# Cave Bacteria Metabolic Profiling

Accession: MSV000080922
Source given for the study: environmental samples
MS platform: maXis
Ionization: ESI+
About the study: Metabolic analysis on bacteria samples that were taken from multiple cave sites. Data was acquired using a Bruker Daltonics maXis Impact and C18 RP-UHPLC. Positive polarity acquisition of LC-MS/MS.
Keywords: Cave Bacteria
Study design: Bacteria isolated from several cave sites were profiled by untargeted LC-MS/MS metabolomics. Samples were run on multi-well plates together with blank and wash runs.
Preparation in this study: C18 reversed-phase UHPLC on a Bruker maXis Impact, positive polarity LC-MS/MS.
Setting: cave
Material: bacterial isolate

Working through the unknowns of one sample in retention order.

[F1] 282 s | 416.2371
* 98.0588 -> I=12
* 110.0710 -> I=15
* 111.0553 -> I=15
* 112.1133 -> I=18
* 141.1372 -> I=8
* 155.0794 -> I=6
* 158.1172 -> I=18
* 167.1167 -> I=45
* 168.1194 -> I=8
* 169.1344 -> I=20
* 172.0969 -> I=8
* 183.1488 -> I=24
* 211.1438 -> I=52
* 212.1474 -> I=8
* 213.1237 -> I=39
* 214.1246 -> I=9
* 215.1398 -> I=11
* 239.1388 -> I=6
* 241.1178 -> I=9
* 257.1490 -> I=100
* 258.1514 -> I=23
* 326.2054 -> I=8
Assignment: Fragments with one fitting formula: 141.1372 C8H17N2+, 112.1133 C7H14N+. No formula scored well. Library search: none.

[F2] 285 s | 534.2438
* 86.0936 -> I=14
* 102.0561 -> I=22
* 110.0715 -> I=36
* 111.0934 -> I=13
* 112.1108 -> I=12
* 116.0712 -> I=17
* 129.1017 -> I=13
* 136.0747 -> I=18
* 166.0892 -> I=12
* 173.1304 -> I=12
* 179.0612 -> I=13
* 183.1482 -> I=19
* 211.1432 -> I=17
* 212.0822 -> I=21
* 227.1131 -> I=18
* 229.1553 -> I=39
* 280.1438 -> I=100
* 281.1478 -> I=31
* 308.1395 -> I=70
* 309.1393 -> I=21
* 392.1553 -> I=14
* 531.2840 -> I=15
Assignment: Fragments with one fitting formula: 116.0712 C5H10NO2+, 112.1108 C7H14N+, 111.0934 C6H11N2+, 102.0561 C4H8NO2+. No formula scored well. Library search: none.

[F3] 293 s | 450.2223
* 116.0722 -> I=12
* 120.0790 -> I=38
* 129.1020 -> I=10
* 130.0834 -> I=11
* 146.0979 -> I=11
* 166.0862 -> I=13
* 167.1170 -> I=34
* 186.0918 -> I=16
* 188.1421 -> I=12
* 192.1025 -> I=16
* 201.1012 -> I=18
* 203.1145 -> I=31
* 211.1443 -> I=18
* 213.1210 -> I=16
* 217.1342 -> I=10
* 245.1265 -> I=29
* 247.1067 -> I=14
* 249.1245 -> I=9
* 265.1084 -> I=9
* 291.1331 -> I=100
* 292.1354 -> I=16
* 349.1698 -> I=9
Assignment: Fragments with one fitting formula: 116.0722 C5H10NO2+. Formula candidates: C22H32N3O7+ (score 0.10, explains 96%). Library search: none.

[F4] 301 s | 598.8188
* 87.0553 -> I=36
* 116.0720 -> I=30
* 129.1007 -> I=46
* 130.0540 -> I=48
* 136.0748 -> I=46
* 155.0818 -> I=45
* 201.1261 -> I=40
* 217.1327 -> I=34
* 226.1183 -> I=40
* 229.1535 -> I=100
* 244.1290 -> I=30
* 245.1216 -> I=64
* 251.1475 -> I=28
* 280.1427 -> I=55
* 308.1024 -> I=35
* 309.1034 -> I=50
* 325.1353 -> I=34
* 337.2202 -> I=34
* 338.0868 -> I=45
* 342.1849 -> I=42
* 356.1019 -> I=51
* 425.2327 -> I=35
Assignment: Fragments with one fitting formula: 116.0720 C5H10NO2+, 87.0553 C3H7N2O+. No formula scored well. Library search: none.

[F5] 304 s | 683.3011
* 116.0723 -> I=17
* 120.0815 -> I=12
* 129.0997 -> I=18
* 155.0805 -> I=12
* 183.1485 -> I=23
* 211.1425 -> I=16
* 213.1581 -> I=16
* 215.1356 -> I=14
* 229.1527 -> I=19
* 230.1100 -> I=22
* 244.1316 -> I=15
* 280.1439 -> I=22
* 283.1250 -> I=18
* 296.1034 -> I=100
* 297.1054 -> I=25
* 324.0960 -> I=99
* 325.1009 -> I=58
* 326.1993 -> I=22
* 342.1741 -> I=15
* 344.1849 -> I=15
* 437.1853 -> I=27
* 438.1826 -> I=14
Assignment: Fragments with one fitting formula: 116.0723 C5H10NO2+. No formula scored well. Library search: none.

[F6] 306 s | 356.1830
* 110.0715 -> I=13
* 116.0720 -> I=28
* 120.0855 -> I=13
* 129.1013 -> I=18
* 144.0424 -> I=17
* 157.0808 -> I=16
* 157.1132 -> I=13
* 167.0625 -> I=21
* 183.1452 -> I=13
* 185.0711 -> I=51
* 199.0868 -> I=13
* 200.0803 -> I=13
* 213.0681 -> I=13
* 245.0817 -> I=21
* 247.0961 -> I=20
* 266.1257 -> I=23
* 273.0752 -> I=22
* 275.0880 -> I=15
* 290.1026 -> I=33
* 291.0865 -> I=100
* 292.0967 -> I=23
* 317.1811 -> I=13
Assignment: Fragments with one fitting formula: 116.0720 C5H10NO2+. No formula scored well. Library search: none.

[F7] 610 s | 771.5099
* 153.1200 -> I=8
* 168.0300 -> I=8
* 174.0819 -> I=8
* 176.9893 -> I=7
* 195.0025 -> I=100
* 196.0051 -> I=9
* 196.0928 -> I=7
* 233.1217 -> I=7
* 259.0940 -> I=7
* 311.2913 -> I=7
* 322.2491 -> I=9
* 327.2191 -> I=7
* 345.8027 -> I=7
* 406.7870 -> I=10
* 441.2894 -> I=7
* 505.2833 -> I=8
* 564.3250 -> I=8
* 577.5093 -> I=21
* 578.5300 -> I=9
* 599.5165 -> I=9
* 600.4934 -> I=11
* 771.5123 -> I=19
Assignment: Main product ions: 441.2894 C24H41O7+, 311.2913 C20H39O2+, 195.0025 C3H9NaO6P+. Best ion formula, uncertain: C40H77NaO10P+.
